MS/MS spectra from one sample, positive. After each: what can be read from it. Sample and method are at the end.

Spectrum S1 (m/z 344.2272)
89.0597   999 C4H9O2+, 133.0859   665 C6H13O3+,
327.2017   338 C14H31O8+ (loss of NH3), 177.1125   129 C8H17O4+,
328.2056   126, 106.0861   56,
187.8659   30, 86.9005   29
ID: [M+NH4]+ of C14H30O8; best candidate, uncertain: heptaethylene glycol, OCCOCCOCCOCCOCCOCCOCCO. RT 1.5 min.
Ranked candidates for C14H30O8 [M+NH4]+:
  0.66 heptaethylene glycol, OCCOCCOCCOCCOCCOCCOCCO
  0.34 not listed

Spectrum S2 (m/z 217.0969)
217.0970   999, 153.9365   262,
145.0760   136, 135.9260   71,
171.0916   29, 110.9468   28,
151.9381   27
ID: Best ion formula, uncertain: C12H13N2O2+. Another ion of the same compound would help confirm this. RT 3.2 min.

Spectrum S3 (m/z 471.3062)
102.0914   999 C5H12NO+, 471.3073   410 C24H43N2O7+ precursor,
123.1171   123 C9H15+, 377.8139   38,
112.0505   33, 392.4550   32
ID: C24H43N2O7+; most likely C24H42N2O7 as [M+H]+. No structure assigned. This scan alone may not settle the call. RT 3.4 min.

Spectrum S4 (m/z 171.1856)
100.1120   999 C6H14N+ (loss of C4H9N), 89.0709   134,
148.9769   126, 101.1152   85,
171.1855   77 C10H23N2+ precursor, 128.1436   56 C8H18N+ (loss of C2H5N),
130.1593   51 C8H20N+ (loss of C2H3N)
ID: C10H23N2+; most likely C10H22N2 as [M+H]+. No structure assigned. RT 3.7 min.

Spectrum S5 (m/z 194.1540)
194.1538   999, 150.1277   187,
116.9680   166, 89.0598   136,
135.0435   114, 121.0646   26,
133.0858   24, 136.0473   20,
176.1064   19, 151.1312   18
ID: Low-mass fragments fit 150.1277 C10H16N+, 121.0646 C8H9O+. RT 3.9 min.

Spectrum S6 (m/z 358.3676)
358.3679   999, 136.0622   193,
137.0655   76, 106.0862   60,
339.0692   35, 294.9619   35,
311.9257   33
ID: Best ion formula, uncertain: C22H48NO2+. RT 2.8 min.

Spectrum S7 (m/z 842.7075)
264.2686   999 C18H34N+, 644.6326   209 C43H82NO2+,
252.2678   181 C17H34N+, 278.2841   79 C19H36N+,
265.2722   67, 696.4964   56,
590.3821   54, 681.2012   51,
410.0742   49, 298.8133   47
ID: Probably HexCer 43:1;O3, C49H95NO9, as [M+H]+. RT 0.8 min.

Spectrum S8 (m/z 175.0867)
118.0861   999, 157.0762   968 C10H9N2+ (loss of H2O),
118.0651   710 C8H8N+ (loss of C2H3NO), 158.0603   378 C10H8NO+ (loss of NH3),
130.0649   371 C9H8N+ (loss of CH3NO), 175.0858   203 C10H11N2O+ precursor,
158.0804   109, 119.0688   50,
159.0639   39, 85.9320   29
ID: C10H11N2O+; most likely C10H10N2O as [M+H]+. No structure assigned. RT 3.9 min.
Ranked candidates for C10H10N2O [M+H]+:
  0.33 2-amino-1-(1H-indol-3-yl)ethanone, NCC(=O)c1c[nH]c2ccccc12
  0.67 not listed

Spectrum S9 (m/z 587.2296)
204.0865   999 C8H14NO5+, 138.0549   703 C7H8NO2+,
126.0551   648 C6H8NO2+, 186.0764   353 C8H12NO4+,
168.0655   230 C8H10NO3+, 84.0444   111 C4H6NO+,
144.0658   92 C6H10NO3+, 205.0900   85,
164.0291   84, 296.1086   65
ID: C22H39N2O16+; most likely C22H38N2O16 as [M+H]+. No structure assigned. RT 4.9 min.
Ranked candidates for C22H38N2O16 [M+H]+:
  0.22 beta-Gal-(1->3)-[beta-GlcNAc-(1->6)]-GalNAc, CC(=O)NC1C(OCC2OC(O)C(NC(C)=O)C(OC3OC(CO)C(O)C(O)C3O)C2O)OC(CO)C(O)C1O
  0.78 not listed

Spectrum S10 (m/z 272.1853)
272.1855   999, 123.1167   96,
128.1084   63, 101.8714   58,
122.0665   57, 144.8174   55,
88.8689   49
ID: Best ion formula, uncertain: C14H26NO4+. This scan alone may not settle the call. RT 3.6 min.

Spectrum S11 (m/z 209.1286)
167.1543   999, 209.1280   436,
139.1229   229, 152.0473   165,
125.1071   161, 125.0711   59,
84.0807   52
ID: Best ion formula, uncertain: C11H17N2O2+. Some main peaks are unassigned, so the spectrum may be mixed. RT 4.9 min.

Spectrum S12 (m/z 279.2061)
279.2063   999 C16H27N2O2+ precursor, 120.0808   541 C8H10N+,
149.0235   243, 179.1072   204 C11H15O2+,
221.1536   98 C14H21O2+ (loss of C2H6N2), 262.1799   68 C16H24NO2+ (loss of NH3),
139.1223   56 C8H15N2+, 261.1661   50,
98.8660   45
ID: Best ion formula, uncertain: C16H27N2O2+. This scan alone may not settle the call. RT 3.6 min.

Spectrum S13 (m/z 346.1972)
86.0965   999 C5H12N+, 229.1183   389 C10H17N2O4+,
233.1136   240 C9H17N2O5+, 201.1237   230 C9H17N2O3+,
183.1129   202 C9H15N2O2+, 230.1216   88,
118.0859   70 C5H12NO2+, 80.9780   44
ID: [M+H]+ of C15H27N3O6; a weak lead is Leu-Asp-Val, CC(C)CC(N)C(=O)NC(CC(=O)O)C(=O)NC(C(=O)O)C(C)C or something close to it. RT 5.3 min.
Ranked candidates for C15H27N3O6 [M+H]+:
  0.22 Leu-Asp-Val, CC(C)CC(N)C(=O)NC(CC(=O)O)C(=O)NC(C(=O)O)C(C)C
  0.04 Ile-Asp-Val, CCC(C)C(N)C(=O)NC(CC(=O)O)C(=O)NC(C(=O)O)C(C)C
  0.74 not listed

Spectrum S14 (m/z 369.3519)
95.0855   999 C7H11+, 105.0700   976 C8H9+,
81.0699   802 C6H9+, 107.0854   795 C8H11+,
93.0699   755 C7H9+, 131.0855   751 C10H11+,
149.0960   714, 79.0544   600 C6H7+,
91.0541   538 C7H7+, 123.0807   532
ID: Best ion formula, uncertain: C27H45+. RT 0.5 min.
Ranked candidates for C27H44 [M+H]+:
  0.08 9,10-seco-5,7,10(19)-cholestatriene, C=C1CCCCC1=CC=C1CCCC2(C)C1CCC2C(C)CCCC(C)C
  0.08 CC(C)CCCC(C)C1CCC2C3C=CC45CC4CCC5(C)C3CCC12C
  0.05 Cholesta-3,5-diene, CC(C)CCCC(C)C1CCC2C3CC=C4C=CCCC4(C)C3CCC12C
  0.79 not listed

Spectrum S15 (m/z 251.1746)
86.0965   999 C5H12N+, 114.0662   617,
121.0648   572 C8H9O+, 138.0914   405 C8H12NO+,
136.0618   316, 251.1755   226 C14H23N2O2+ precursor,
234.1490   186 C14H20NO2+ (loss of NH3), 87.0996   43,
122.0684   37, 98.0950   24
ID: C14H23N2O2+; most likely C14H22N2O2 as [M+H]+. No structure assigned. RT 3.7 min.

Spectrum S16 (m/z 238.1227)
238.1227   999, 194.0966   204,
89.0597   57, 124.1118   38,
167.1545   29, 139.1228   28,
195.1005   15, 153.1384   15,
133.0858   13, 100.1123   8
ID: Candidate ion formulas, none certain: C16H16NO+ (score 0.81, explains 42%). Top candidate: [M+H]+ of C16H15NO. RT 3.9 min.

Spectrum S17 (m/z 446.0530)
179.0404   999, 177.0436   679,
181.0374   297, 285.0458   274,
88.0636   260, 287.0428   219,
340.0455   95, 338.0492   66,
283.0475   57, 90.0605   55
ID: No confident match or formula. RT 2.5 min.

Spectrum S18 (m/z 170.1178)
100.1120   999 C6H14N+ (loss of C3H2O2), 170.1176   463 C9H16NO2+ precursor,
89.0710   372, 153.0908   171 C9H13O2+ (loss of NH3),
111.0804   138 C7H11O+ (loss of C2H5NO), 152.1075   68 C9H14NO+ (loss of H2O),
83.0856   52 C6H11+ (loss of C3H5NO2), 125.0962   50 C8H13O+ (loss of CH3NO),
153.0410   41, 110.0965   36
ID: C9H16NO2+; most likely C9H15NO2 as [M+H]+. No structure assigned. RT 0.7 min.

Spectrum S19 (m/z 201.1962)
86.0965   999 C5H12N+, 201.1959   810 C11H25N2O+ precursor,
184.1697   516 C11H22NO+ (loss of NH3), 128.1436   150 C8H18N+ (loss of C3H7NO),
99.0807   111 C6H11O+, 100.0757   82 C5H10NO+,
95.8704   73
ID: [M+H]+ of C11H24N2O; a weak lead is N-(5-aminopentyl)hexanamide, CCCCCC(=O)NCCCCCN or something close to it. The candidate was generated in silico. RT 4.1 min.
Ranked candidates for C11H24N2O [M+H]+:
  0.54 N-(5-aminopentyl)hexanamide, CCCCCC(=O)NCCCCCN (in silico)
  0.46 not listed

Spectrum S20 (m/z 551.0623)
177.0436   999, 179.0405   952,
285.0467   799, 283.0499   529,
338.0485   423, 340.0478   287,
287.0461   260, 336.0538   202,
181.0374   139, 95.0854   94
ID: Low-mass fragments fit 95.0854 C7H11+. RT 0.6 min.

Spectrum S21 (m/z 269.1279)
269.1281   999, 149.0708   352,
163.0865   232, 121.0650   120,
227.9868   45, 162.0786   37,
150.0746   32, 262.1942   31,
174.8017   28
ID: Candidate ion formulas, none certain: C16H17N2O2+ (score 0.85, explains 69%). Top candidate: [M+H]+ of C16H16N2O2. Under C16H17N2O2+: assigned ions: 163.0865 C9H11N2O+, 149.0708 C8H9N2O+, 121.0650 C8H9O+. RT 3.8 min.

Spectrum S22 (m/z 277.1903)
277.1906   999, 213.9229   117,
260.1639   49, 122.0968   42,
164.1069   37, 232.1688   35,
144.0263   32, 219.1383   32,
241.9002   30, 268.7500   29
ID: Best ion formula, uncertain: C16H25N2O2+. Another ion of the same compound would help confirm this. RT 3.7 min.

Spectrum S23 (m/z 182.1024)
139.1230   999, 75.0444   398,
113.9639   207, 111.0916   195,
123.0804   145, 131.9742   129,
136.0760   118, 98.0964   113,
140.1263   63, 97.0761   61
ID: Low-mass fragments fit 111.0916 C6H11N2+, 97.0761 C5H9N2+, 75.0444 C3H7O2+. RT 1.2 min.

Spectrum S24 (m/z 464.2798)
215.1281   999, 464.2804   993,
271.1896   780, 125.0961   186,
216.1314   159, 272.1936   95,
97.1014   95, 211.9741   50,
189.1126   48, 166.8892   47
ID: Low-mass fragments fit 125.0961 C8H13O+, 97.1014 C7H13+. RT 3.5 min.

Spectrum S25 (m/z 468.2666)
163.1077   999 C6H15N2O3+, 145.0973   352 C6H13N2O2+,
205.1183   290 C8H17N2O4+, 324.1778   101,
110.0594   81 C6H8NO+, 128.0711   77 C6H10NO2+,
443.0517   71, 370.7164   64,
119.1384   62, 131.9319   58
ID: Likely Tobramycin, NCC1OC(OC2C(N)CC(N)C(OC3OC(CO)C(O)C(N)C3O)C2O)C(N)CC1O (C18H37N5O9, [M+H]+). Class: Organooxygen compounds. RT 4.7 min.
Ranked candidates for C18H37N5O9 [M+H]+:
  0.86 Tobramycin, NCC1OC(OC2C(N)CC(N)C(OC3OC(CO)C(O)C(N)C3O)C2O)C(N)CC1O
  0.14 not listed

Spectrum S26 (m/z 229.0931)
195.0399   999, 212.0667   817 C8H10N3O4+ (loss of NH3),
98.0236   357 C4H4NO2+, 125.0344   320 C5H5N2O2+,
124.0869   159 C6H10N3+, 196.0435   146,
167.0452   112 C7H7N2O3+ (loss of CH6N2O), 213.0692   111,
148.0864   88, 170.0559   88 C6H8N3O3+ (loss of C2H5NO)
ID: C8H13N4O4+; most likely C8H12N4O4 as [M+H]+. No structure assigned. RT 3.2 min.
Ranked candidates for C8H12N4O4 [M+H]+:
  0.33 NC(=O)CC1NC(=O)C(CC(N)=O)NC1=O
  0.05 2-amino-N-(2,5-dioxopyrrolidin-3-yl)butanediamide, NC(=O)CC(N)C(=O)NC1CC(=O)NC1=O
  0.62 not listed

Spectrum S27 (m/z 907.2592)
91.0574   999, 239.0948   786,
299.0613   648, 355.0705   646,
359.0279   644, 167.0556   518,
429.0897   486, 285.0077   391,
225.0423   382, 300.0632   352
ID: Likely siloxane background ion. RT 0.6 min.

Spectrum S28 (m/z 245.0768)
191.9721   999, 125.0345   979 C5H5N2O2+,
191.0452   913 C9H7N2O3+ (loss of 3 H2O), 209.0557   894 C9H9N2O4+ (loss of 2 H2O),
155.0451   640 C6H7N2O3+ (loss of C3H6O3), 145.9664   607,
179.0449   342 C8H7N2O3+ (loss of CH6O3), 173.9615   321,
163.0500   270 C8H7N2O2+ (loss of CH6O4), 167.0449   260 C7H7N2O3+ (loss of C2H6O3)
ID: [M+H]+ of C9H12N2O6; best candidate, uncertain: Pseudouridine, O=c1[nH]cc(C2OC(CO)C(O)C2O)c(=O)[nH]1. RT 1.5 min.
Ranked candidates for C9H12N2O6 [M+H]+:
  0.55 Pseudouridine, O=c1[nH]cc(C2OC(CO)C(O)C2O)c(=O)[nH]1
  0.09 5-(3,4,5-trihydroxyoxan-2-yl)-1H-pyrimidine-2,4-dione, O=c1[nH]cc(C2OCC(O)C(O)C2O)c(=O)[nH]1
  0.08 O=C1C=NC(C2OC(CO)C(O)C2O)C(=O)N1
  0.07 O=c1[nH]c(=O)c(C2NC(CO)C(O)C2O)co1
  0.05 O=c1[nH]cc(C2(O)CC(O)C(CO)O2)c(=O)[nH]1
  0.16 not listed

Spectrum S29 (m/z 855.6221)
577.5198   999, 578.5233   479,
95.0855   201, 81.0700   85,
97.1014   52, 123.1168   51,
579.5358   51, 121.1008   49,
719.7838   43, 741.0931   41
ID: Low-mass fragments fit 123.1168 C9H15+, 97.1014 C7H13+, 95.0855 C7H11+, 81.0700 C6H9+. RT 3.7 min.

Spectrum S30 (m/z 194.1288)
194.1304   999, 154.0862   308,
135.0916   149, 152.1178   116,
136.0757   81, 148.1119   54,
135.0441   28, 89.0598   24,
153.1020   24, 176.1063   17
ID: Neutral losses: C2H2O to 152.1178. Low-mass fragments fit 152.1178 C8H14N3+, 148.1119 C10H14N+, 136.0757 C8H10NO+, 135.0916 C8H11N2+. RT 4.2 min.

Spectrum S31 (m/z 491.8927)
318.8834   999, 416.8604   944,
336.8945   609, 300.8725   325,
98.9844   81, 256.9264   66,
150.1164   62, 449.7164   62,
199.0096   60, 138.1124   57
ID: Likely inorganic or metal-containing ion. RT 5.2 min.

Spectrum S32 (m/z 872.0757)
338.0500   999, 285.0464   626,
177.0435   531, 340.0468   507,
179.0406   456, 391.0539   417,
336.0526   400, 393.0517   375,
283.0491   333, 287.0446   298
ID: Unknown. RT 0.6 min.

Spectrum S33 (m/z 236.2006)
219.1743   999 C15H23O+ (loss of NH3), 220.1777   273,
219.0766   84, 218.1539   33,
158.0598   27, 126.0661   23,
181.0089   21, 130.0651   21,
205.0147   20
ID: Ion formula C15H26NO+; adduct and structure open. This scan alone may not settle the call. RT 3.4 min.
Ranked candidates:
  0.22 2-(aminomethyl)-3,5-ditert-butyl-phenol, CC(C)(C)c1cc(O)c(CN)c(C(C)(C)C)c1 as [M+H]+
  0.19 3,5-Di-tert-butylbenzaldehyde, CC(C)(C)c1cc(C=O)cc(C(C)(C)C)c1 as [M+NH4]+
  0.09 4-(aminomethyl)-2,6-ditert-butylphenol, CC(C)(C)c1cc(CN)cc(C(C)(C)C)c1O as [M+H]+
  0.50 not listed

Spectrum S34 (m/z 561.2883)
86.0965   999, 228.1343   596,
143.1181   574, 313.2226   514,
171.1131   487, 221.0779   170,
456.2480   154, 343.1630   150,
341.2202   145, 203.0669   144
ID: Low-mass fragments fit 171.1131 C8H15N2O2+, 143.1181 C7H15N2O+, 86.0965 C5H12N+. RT 5.3 min.

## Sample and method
Species: Homo sapiens
Acquired on: Q Exactive
Preparation in this study: Methanol sputum extracts re-extracted with water/methanol 4:1, centrifuged; Vanquish UHPLC, Kinetex HILIC column, Q Exactive, positive mode, DDA MS/MS.
Run details: material: sputum; extract: methanol, then water/methanol 4:1; treatment: tobramycin; clinical group: cystic fibrosis; method: HILIC positive DDA Q Exactive
Data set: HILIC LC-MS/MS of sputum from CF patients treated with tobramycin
Keywords: Cystic fibrosis, HILIC, Sputum
